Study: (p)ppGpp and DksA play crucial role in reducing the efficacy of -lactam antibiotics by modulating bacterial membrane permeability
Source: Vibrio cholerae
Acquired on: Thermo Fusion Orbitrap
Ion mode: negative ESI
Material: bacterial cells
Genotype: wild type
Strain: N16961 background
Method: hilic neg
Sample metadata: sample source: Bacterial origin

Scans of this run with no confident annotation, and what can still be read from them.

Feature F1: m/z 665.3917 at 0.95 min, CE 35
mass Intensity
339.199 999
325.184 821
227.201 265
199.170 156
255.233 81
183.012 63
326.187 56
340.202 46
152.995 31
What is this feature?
Candidate ion formulas, none certain: C27H62N4O10PS-, score 0.22.

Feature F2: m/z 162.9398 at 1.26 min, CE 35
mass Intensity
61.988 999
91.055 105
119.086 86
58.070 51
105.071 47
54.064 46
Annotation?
No annotation. The spectrum may be mixed.

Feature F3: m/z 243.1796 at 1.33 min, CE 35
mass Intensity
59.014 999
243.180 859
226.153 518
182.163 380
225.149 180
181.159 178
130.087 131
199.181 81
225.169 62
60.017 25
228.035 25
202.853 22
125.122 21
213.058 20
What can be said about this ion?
C13H24NO3-; most likely C13H25NO3 as [M-H]-. No structure assigned. The selected precursor is its M+1 isotope peak.

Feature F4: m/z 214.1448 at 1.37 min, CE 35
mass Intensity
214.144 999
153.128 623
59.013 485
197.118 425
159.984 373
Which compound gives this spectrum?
C11H20NO3-; most likely C11H21NO3 as [M-H]-. No structure assigned.
Peaks: 59.013: C2H3O2-; 153.128: C10H17O- (loss of CH3NO2); 197.118: C11H17O3- (loss of NH3); 214.144: precursor

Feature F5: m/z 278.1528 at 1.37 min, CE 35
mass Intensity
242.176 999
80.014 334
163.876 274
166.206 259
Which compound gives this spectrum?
C13H25ClNO3-; most likely C13H25NO3 as [M+Cl]-. No structure assigned. Another ion of the same compound would help confirm this.
Peaks: 80.014: C4H2NO-; 242.176: C13H24NO3- (loss of HCl)

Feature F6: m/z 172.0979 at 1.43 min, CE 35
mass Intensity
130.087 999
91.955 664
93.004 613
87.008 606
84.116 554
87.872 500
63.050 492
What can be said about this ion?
C8H14NO3-; most likely C8H15NO3 as [M-H]-. No structure assigned. Some main peaks are unassigned, so the spectrum may be mixed.

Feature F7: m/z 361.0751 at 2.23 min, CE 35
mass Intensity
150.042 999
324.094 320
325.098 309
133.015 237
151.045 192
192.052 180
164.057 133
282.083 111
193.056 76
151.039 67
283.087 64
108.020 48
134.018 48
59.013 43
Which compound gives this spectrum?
C12H15ClN5O6-; most likely C12H15N5O6 as [M+Cl]-. No structure assigned. The selected precursor is its M+1 isotope peak.

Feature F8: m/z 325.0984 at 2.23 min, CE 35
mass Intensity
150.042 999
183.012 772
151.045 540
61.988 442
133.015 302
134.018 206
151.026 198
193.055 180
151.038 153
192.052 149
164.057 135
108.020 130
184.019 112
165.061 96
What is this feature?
Composition C12H14N5O6-; not identified further. Class: Purine nucleosides. The selected precursor is its M+1 isotope peak.

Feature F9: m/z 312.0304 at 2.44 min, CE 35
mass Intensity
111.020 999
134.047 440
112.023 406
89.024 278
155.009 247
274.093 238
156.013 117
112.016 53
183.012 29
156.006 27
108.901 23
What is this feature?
Composition C10H7N4O8-; not identified further. The selected precursor is its M+1 isotope peak. The spectrum may be mixed.

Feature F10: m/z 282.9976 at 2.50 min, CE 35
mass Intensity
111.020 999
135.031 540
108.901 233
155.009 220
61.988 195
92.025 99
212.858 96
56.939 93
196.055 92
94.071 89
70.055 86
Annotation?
No confident match or formula. The spectrum may be mixed.

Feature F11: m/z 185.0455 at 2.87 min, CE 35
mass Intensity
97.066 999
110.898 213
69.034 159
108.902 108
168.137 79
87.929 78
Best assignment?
C8H9O5-; most likely C8H10O5 as [M-H]-. No structure assigned.
Peaks: 69.034: C4H5O-; 97.066: C6H9O- (loss of C2O4)

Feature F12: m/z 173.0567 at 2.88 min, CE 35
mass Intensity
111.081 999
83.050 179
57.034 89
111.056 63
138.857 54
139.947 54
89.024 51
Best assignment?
Unknown. The spectrum may be mixed.

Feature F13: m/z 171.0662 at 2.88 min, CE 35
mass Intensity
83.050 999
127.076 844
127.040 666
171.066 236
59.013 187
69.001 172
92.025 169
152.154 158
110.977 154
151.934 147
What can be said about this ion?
C8H11O4-; most likely C8H12O4 as [M-H]-. No structure assigned. The spectrum may be mixed.
Peaks: 59.013: C2H3O2-; 83.050: C5H7O- (loss of C3H4O3); 127.040: C6H7O3- (loss of C2H4O); 127.076: C7H11O2- (loss of CO2); 171.066: precursor

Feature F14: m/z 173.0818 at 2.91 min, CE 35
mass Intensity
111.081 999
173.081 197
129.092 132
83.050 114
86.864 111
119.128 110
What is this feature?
Likely Suberic acid, O=C(O)CCCCCCC(=O)O (C8H14O4, [M-H]-). Class: Fatty Acyls.
Candidates for C8H14O4 [M-H]-, with the chance of each: 0.80 Suberic acid, O=C(O)CCCCCCC(=O)O; 0.20 other
Peaks: 83.050: C5H7O- (loss of C3H6O3); 111.081: C7H11O- (loss of CH2O3); 129.092: C7H13O2- (loss of CO2); 173.081: precursor

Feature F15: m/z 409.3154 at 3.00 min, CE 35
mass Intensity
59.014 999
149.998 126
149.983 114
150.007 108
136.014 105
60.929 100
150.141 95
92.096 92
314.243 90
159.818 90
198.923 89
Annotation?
Ion formula probably C24H42NO4-. The selected precursor is its M+1 isotope peak.

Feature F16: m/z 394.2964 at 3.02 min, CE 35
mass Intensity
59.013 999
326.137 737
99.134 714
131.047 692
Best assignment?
Ion formula probably C23H40NO4-. Some main peaks are unassigned, so the spectrum may be mixed.

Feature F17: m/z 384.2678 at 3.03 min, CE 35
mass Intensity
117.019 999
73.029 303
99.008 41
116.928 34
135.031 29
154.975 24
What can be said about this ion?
Unassigned.

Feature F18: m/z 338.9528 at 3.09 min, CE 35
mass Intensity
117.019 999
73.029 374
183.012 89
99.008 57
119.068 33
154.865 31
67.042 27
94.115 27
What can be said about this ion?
No confident match or formula.

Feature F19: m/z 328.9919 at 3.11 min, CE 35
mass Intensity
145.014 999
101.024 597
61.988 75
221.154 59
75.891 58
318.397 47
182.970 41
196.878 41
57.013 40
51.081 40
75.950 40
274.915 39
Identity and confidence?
Unassigned.

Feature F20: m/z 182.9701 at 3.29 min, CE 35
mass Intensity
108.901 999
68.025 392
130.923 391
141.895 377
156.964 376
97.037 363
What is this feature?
Reads as inorganic or metal-containing ion.

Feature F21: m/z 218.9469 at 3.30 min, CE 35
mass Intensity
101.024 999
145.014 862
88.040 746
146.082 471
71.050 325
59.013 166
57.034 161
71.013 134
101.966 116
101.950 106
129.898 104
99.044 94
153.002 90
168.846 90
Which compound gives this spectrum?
No confident match or formula.

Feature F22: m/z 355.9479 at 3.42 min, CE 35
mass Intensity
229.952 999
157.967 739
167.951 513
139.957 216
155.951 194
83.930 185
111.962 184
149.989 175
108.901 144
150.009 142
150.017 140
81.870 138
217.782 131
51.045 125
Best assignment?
Reads as inorganic or metal-containing ion.

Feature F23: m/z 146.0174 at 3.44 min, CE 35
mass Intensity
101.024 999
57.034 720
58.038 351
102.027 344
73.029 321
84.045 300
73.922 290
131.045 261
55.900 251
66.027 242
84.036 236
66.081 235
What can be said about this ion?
Ion formula probably C5H5O5-. The selected precursor is its M+1 isotope peak.

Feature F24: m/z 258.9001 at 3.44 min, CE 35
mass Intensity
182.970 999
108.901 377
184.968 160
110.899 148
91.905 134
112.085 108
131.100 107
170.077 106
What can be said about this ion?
Reads as inorganic or metal-containing ion.

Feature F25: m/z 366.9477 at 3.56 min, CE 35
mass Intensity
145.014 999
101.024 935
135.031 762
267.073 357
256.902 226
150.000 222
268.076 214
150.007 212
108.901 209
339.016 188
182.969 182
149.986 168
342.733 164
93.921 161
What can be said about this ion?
No confident match or formula.

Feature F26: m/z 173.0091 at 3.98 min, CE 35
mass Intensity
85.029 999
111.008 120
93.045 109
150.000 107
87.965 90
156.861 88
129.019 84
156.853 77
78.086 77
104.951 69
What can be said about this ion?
Composition C6H5O6-; not identified further. Class: Carboxylic acids and derivatives. This scan alone may not settle the call.
Peaks: 85.029: C4H5O2- (loss of C2O4); 111.008: C5H3O3- (loss of CH2O3); 129.019: C5H5O4- (loss of CO2)

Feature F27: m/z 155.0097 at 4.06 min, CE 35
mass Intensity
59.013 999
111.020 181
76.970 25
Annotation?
C5H3N2O4-; most likely C5H4N2O4 as [M-H]-. No structure assigned. The spectrum may be mixed.
Candidates for C5H4N2O4 [M-H]-, with the chance of each: 0.15 Orotic acid, O=C(O)c1cc(O)nc(O)n1; 0.85 other
Peaks: 59.013: C2H3O2- (loss of C3N2O2); 111.020: C4H3N2O2- (loss of CO2)

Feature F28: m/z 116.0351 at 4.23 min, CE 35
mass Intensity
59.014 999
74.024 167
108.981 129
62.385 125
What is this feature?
C4H6NO3-; most likely C4H7NO3 as [M-H]-. No structure assigned.
Peaks: 59.014: C2H3O2- (loss of C2H3NO); 74.024: C2H4NO2- (loss of C2H2O)

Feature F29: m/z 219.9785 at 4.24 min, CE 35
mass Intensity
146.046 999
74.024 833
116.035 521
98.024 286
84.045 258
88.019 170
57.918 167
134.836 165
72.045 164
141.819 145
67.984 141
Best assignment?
No annotation.
